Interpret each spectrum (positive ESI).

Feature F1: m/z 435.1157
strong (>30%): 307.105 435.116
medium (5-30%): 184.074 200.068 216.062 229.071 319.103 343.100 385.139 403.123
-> Candidate ion formulas, none certain: C18H19N4O9+, score 0.12. It comes off at 643 s.

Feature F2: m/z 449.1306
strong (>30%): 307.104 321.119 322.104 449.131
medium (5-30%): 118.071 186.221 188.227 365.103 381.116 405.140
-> Mass differences fit CO2 to 405.140. Candidate ion formulas, none certain: C20H25N4O4S2+, score 0.27. It comes off at 651 s.

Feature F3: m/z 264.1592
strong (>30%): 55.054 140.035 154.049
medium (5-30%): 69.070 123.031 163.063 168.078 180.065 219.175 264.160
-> Ion C15H22NO3+, likely [M+H]+ of C15H21NO3; structure open. It comes off at 676 s.
Fragment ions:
m/z 55.054 C4H7+
m/z 69.070 C5H9+
m/z 123.031 C6H5NO2+•
m/z 140.035 C6H6NO3+
m/z 163.063 C9H9NO2+•
m/z 168.078 C9H12O3+•
m/z 180.065 C9H10NO3+
m/z 264.160 C15H22NO3+ (precursor)
Candidates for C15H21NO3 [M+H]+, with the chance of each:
Pyridoxatin, C=CC1CC(C)CC(C)C1c1c(O)ccn(O)c1=O (0.38)
CC1CCC2C(C1)c1c(ccn(O)c1=O)OC2(C)C (0.11)
C=C(C)C1CCC(C)CC1c1c(O)ccn(O)c1=O (0.07)
CC1CC(C)C2c3c(ccn(O)c3=O)OC(C)C2C1 (in silico) (0.05)
not listed (0.39)

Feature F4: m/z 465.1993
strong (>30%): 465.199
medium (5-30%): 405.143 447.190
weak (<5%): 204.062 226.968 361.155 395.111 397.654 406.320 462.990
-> Tentative composition C24H30N2NaO6+. This ion alone may not settle the call. It comes off at 754 s.
Fragment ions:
m/z 361.155 C22H21N2O3+
m/z 405.143 C21H22N2NaO5+
m/z 447.190 C24H28N2NaO5+
m/z 465.199 C24H30N2NaO6+ (precursor)

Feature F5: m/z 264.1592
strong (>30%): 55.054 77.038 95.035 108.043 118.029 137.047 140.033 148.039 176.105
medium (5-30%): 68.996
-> Ion C15H22NO3+, likely [M+H]+ of C15H21NO3; structure open. It comes off at 762 s.
Fragment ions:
m/z 55.054 C4H7+
m/z 68.996 C3HO2+
m/z 77.038 C6H5+
m/z 95.035 C5H5NO+•
m/z 118.029 C7H4NO+
m/z 137.047 C7H7NO2+•
m/z 148.039 C8H6NO2+
Candidates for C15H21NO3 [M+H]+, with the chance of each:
Pyridoxatin, C=CC1CC(C)CC(C)C1c1c(O)ccn(O)c1=O (0.15)
not listed (0.85)

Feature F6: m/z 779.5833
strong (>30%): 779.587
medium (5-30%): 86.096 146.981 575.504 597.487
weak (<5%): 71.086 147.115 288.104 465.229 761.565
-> Small ions: 86.096 C5H12N+, 71.086 C5H11+. Commonly read as 86.096 (leucine or isoleucine immonium), though other structures fit. It comes off at 907 s.

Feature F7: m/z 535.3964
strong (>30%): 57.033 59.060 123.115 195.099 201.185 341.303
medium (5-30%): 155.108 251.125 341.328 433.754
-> Small ions: 59.060 C2H7N2+, 57.033 C3H5O+. It comes off at 1000 s.

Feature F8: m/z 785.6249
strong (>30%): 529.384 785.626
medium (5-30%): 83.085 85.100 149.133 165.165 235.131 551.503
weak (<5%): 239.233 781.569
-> Small ions: 85.100 C6H13+, 83.085 C6H11+. It comes off at 1085 s.

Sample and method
Source: Aspergillus section Flavi
Mass spectrometer: Agilent Quadrupole Time-of-Flight LC/MS
Time: 7 days
Material: agar culture plugs
Extract: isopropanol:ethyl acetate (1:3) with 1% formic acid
Medium: Czapek yeast agar (CYA)
Title: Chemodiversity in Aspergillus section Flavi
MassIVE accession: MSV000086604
